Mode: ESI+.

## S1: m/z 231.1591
55.054|89 <C4H7+>
57.034|55 <C3H5O+>
67.054|138 <C5H7+>
69.070|569 <C5H9+>
71.049|57 <C4H7O+>
79.054|134 <C6H7+>
81.070|161 <C6H9+>
83.049|53 <C5H7O+>
83.085|132 <C6H11+>
85.065|47 <C5H9O+>
91.054|43 <C7H7+>
93.070|232 <C7H9+>
95.086|166 <C7H11+>
97.065|259 <C6H9O+>
107.085|203 <C8H11+>
109.101|86 <C8H13+>
111.080|75 <C7H11O+>
111.117|70 <C8H15+>
121.101|113 <C9H13+>
135.117|999 <C10H15+ (C2H8O4 lost)>
145.101|107 <C11H13+ (CH10O4 lost)>
153.127|779 <C10H17O+ (C2H6O3 lost)>
163.112|211 <C11H15O+ (CH8O3 lost)>
181.122|76 <C11H17O2+ (CH6O2 lost)>
185.154|67 <C11H21O2+ (CH2O2 lost)>
199.133|45 <C11H19O3+ (CH4O lost)>
217.144|54 <C11H21O4+ (CH2 lost)>
231.159|458 <C12H23O4+ (precursor)>
Interpretation: Tentatively 11-methoxy-11-oxoundecanoic acid, COC(=O)CCCCCCCCCC(=O)O or a related isomer (C12H22O4, [M+H]+). Confidence 0.51. RT 3.5 min.
Ranked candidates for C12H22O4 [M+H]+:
11% 11-methoxy-11-oxoundecanoic acid, COC(=O)CCCCCCCCCC(=O)O
11% Dodecanedioic acid, O=C(O)CCCCCCCCCCC(=O)O
78% other

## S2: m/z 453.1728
195.063|193 <C8H12NaO4+>
281.099|470 <C12H18NaO6+>
367.136|261 <C16H24NaO8+ (C4H6O2 lost)>
453.173|999 <C20H30NaO10+ (precursor)>
Interpretation: [M+Na]+ of C20H30O10; best candidate, uncertain: CC1CC(=O)OC(C)CC(=O)OC(C)CC(=O)OC(C)CC(=O)OC(C)CC(=O)O1. Class: Carboxylic acids and derivatives. Confidence 0.51. RT 3.7 min.
Ranked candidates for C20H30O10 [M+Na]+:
51% CC1CC(=O)OC(C)CC(=O)OC(C)CC(=O)OC(C)CC(=O)OC(C)CC(=O)O1
4% CCC1OC(=O)C(CC)OC(=O)C(CC)OC(=O)C(CC)OC(=O)C(CC)OC1=O
45% other

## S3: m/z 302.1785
55.018|247 <C3H3O+>
55.054|67 <C4H7+>
56.050|267 <C3H6N+>
57.070|230 <C4H9+>
61.011|48 <C2H5S+>
67.054|40 <C5H7+>
69.070|287 <C5H9+>
71.086|111 <C5H11+>
74.060|451 <C3H8NO+>
83.085|147 <C6H11+>
85.101|41 <C6H13+>
88.076|999 <C4H10NO+>
93.070|58 <C7H9+>
95.086|46 <C7H11+>
97.065|50 <C6H9O+>
102.055|89 <C4H8NO2+>
104.053|280 <C4H10NS+>
107.085|45 <C8H11+>
116.070|42 <C5H10NO2+>
120.065|155 <C4H10NO3+>
120.080|43 <C8H10N+>
153.127|480 <C10H17O+>
208.169|66 <C13H22NO+ (C2H6O2S lost)>
235.169|60 <C15H23O2+ (H5NOS lost)>
253.180|152 <C15H25O3+ (H3NS lost)>
254.175|104 <C14H24NO3+ (CH4S lost)>
256.161|57
256.263|699
261.123|53
284.258|115
Interpretation: Best ion formula, uncertain: C15H28NO3S+. Confidence 0.78. RT 4.1 min.

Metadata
Species: Labrenzia alba
Acquired on: Q Exactive Plus
Preparation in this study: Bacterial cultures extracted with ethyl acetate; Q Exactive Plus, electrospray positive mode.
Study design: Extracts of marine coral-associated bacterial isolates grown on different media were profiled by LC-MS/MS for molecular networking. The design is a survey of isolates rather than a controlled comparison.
Extract: ethyl acetate
Material: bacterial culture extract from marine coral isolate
Method: Q Exactive Plus, positive ESI
Study: 18 Bacterial Strains 03092020
